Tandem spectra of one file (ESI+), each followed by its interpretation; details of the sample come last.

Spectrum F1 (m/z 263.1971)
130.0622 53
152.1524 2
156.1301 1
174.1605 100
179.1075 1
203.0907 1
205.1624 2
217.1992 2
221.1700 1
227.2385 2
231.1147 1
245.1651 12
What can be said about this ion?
Ion formula C12H27N2O4+; adduct and structure open. A better scan would help confirm this. RT 3.0 min.

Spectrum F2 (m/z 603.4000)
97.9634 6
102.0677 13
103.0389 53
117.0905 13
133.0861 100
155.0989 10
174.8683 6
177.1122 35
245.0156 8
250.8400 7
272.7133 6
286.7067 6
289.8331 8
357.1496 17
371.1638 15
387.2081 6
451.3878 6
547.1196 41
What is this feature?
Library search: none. Formula: undetermined. By mass alone: 133.0861 C6H13O3+, 103.0389 C4H7O3+. Possible markers: 133.0861 (polyethylene glycol unit). RT 5.0 min.

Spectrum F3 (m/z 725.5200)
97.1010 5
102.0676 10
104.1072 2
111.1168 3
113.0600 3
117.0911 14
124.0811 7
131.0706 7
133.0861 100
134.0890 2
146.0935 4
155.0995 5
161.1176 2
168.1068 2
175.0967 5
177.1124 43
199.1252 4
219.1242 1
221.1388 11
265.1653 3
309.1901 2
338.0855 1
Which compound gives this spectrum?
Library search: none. Formula: undetermined. By mass alone: 133.0861 C6H13O3+, 131.0706 C6H11O3+, 117.0911 C6H13O2+, 97.1010 C7H13+. Possible markers: 133.0861 (polyethylene glycol unit). RT 9.8 min.

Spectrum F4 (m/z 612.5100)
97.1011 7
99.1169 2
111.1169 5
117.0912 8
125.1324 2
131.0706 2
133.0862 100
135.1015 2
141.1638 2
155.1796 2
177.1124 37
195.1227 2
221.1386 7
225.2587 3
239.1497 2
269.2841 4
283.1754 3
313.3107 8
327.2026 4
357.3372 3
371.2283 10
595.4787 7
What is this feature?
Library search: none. Formula: undetermined. By mass alone: 133.0862 C6H13O3+, 117.0912 C6H13O2+, 111.1169 C8H15+, 97.1011 C7H13+. Possible markers: 133.0862 (polyethylene glycol unit). RT 10.3 min.

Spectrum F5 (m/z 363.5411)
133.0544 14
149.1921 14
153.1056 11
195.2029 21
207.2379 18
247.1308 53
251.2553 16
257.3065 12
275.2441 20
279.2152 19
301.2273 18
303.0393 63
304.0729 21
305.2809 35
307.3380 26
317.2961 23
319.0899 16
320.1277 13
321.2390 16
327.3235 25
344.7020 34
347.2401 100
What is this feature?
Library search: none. Formula: undetermined. RT 10.6 min.

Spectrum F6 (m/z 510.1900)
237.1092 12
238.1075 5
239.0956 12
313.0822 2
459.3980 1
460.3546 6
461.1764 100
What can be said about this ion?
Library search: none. Ranked ion formulas (unconfirmed): C23H32N3O8S+ (85% of fragment height). RT 12.1 min.

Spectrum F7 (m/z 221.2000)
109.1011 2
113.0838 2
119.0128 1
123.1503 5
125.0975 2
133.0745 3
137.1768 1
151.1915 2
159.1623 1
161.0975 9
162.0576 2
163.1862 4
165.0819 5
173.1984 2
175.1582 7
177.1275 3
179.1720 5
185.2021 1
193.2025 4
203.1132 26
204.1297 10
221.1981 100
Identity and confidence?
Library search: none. Formula: undetermined. Precursor loses C2H6O to 175.1582. By mass alone: 109.1011 C8H13+. RT 12.8 min.

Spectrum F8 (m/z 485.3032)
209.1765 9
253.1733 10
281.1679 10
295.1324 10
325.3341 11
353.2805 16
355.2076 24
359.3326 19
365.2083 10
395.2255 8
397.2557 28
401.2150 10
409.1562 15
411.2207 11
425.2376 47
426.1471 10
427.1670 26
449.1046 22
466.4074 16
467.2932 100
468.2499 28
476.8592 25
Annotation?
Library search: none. Ranked ion formulas (unconfirmed): C25H45N2O5S+ (45% of fragment height). Precursor loses H2O to 467.2932. RT 15.6 min.

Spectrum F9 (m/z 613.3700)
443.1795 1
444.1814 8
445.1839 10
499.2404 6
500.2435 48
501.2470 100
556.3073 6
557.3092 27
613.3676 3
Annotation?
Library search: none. Ranked ion formulas (unconfirmed): C31H53N2O10+ (64% of fragment height). Precursor loses C4H8 to 557.3092. RT 16.4 min.

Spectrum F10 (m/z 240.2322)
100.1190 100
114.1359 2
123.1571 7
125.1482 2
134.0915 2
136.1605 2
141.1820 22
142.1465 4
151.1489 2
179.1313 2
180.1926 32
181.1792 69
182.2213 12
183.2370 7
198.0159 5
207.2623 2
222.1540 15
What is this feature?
Ion formula probably C15H30NO+. A better scan would help confirm this. RT 27.0 min.

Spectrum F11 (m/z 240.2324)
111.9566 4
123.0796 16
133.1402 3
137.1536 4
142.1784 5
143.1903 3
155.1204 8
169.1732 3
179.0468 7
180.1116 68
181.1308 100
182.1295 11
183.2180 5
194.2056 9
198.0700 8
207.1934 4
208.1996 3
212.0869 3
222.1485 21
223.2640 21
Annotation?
Ion formula probably C15H30NO+. A better scan would help confirm this. RT 32.9 min.

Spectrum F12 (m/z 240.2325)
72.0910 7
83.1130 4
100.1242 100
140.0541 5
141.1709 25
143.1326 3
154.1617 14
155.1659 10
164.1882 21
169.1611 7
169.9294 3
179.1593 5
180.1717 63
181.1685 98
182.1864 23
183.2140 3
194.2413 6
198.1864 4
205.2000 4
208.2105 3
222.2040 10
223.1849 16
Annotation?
Ion formula probably C15H30NO+. RT 34.0 min.

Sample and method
MS platform: LTQ Velos ETD
Run type: pooled QC
Method: LC-MS/MS lipidomics, positive mode
Study: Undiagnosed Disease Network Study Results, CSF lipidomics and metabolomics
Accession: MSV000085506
